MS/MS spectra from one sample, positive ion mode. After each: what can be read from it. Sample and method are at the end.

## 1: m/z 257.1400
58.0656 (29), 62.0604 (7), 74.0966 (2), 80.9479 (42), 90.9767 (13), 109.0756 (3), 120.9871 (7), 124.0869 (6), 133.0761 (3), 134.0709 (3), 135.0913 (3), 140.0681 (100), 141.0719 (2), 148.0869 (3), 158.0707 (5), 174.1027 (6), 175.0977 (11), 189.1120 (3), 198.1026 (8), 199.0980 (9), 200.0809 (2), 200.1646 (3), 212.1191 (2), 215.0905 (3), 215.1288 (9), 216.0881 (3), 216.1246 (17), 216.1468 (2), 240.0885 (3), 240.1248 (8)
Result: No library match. No formula scored well. Retention 708 s.

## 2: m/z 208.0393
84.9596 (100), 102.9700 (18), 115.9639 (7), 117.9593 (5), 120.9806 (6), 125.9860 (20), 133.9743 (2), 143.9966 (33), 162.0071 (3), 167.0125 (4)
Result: Reads as calcium adduct ion (CaC7H10N3O2+). Confidence 0.80. Retention 715 s.

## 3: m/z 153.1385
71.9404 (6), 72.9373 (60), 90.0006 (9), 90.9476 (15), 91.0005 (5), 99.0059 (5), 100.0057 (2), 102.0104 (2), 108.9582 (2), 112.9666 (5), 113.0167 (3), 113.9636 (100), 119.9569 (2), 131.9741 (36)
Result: Best ion formula, uncertain: C9H17N2+. Another ion of the same compound would help confirm this. Some main peaks are unassigned, so the spectrum may be mixed. Retention 710 s.

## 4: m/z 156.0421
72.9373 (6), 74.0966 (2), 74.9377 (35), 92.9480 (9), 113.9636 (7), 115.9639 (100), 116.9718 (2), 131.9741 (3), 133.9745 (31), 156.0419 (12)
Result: Reads as inorganic or metal-containing ion. Confidence 0.80. Retention 710 s.

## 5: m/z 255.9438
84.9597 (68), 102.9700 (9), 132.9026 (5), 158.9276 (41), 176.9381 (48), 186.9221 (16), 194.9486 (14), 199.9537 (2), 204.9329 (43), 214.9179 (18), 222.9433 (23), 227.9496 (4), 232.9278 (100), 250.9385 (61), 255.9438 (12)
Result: Reads as inorganic or metal-containing ion. Confidence 0.80. Retention 715 s.

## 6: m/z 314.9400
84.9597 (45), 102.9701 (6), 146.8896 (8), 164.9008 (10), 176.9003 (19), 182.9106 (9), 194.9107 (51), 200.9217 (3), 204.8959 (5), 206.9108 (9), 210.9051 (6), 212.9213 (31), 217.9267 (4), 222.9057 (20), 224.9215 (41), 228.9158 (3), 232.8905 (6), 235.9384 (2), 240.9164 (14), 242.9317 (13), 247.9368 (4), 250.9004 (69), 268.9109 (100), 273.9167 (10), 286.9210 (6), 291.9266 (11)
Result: Reads as inorganic or metal-containing ion. Confidence 0.80. Retention 713 s.

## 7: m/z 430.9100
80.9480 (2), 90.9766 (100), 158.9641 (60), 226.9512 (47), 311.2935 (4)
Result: Reads as inorganic or metal-containing ion. Confidence 0.80. Retention 710 s.

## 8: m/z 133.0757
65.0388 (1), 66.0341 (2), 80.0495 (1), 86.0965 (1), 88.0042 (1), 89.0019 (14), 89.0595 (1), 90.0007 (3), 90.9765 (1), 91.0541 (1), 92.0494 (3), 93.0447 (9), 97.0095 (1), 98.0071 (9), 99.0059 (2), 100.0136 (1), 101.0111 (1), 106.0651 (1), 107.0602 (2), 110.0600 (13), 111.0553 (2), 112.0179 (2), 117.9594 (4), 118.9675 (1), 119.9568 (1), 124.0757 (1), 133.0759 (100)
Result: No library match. No formula scored well. Retention 708 s.

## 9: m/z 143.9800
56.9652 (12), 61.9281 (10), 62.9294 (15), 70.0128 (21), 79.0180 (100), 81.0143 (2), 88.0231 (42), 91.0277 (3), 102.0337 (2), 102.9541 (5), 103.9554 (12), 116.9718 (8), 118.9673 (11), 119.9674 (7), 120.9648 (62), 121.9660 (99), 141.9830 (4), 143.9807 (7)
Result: Reads as inorganic or metal-containing ion. Confidence 0.80. Retention 711 s.

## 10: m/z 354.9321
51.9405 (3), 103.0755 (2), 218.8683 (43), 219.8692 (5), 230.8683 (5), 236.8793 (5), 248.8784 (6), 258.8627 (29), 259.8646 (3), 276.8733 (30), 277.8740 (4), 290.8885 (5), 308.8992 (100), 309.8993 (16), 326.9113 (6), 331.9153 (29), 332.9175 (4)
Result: Reads as inorganic or metal-containing ion. Confidence 0.80. Retention 711 s.

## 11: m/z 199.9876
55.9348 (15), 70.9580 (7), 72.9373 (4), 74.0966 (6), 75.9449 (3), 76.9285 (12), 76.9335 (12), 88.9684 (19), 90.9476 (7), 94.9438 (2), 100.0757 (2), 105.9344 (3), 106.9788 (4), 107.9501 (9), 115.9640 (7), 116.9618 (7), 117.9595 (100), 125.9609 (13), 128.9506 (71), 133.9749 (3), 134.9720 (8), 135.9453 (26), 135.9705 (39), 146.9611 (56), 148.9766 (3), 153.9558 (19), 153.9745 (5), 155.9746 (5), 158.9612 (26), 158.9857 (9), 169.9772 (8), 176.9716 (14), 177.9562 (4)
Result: Reads as inorganic or metal-containing ion. Confidence 0.80. Retention 715 s.

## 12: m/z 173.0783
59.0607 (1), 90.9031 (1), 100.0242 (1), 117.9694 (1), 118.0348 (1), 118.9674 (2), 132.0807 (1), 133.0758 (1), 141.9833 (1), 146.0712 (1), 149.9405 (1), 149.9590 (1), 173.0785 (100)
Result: Best ion formula, uncertain: C6H14NaO4+. This scan alone may not settle the call. Retention 710 s.

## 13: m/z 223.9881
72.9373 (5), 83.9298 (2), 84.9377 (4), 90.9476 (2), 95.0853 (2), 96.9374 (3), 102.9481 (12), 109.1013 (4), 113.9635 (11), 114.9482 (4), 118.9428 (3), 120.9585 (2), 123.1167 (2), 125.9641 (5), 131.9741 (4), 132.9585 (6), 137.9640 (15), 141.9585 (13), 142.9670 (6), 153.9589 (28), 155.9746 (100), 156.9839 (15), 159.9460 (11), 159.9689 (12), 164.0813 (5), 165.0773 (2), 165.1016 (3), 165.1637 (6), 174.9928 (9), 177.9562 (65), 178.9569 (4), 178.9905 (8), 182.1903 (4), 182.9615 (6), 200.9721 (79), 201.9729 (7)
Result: Reads as inorganic or metal-containing ion. Confidence 0.80. Retention 709 s.

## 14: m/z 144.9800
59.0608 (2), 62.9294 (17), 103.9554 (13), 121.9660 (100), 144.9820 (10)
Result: Reads as inorganic or metal-containing ion. This scan alone may not settle the call. Confidence 0.78. Retention 708 s.

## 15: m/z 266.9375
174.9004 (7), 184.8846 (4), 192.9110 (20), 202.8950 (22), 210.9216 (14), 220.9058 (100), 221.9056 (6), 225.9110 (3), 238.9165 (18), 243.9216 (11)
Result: Reads as inorganic or metal-containing ion. Confidence 0.80. Retention 714 s.

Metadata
Source given for the study: food fermentation metagenome
Instrument: Q Exactive
Preparation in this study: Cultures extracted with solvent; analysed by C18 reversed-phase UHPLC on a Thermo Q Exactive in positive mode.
Method: C18 RP-UHPLC positive, Q Exactive
Data set: cheese cultures - Jan 2018
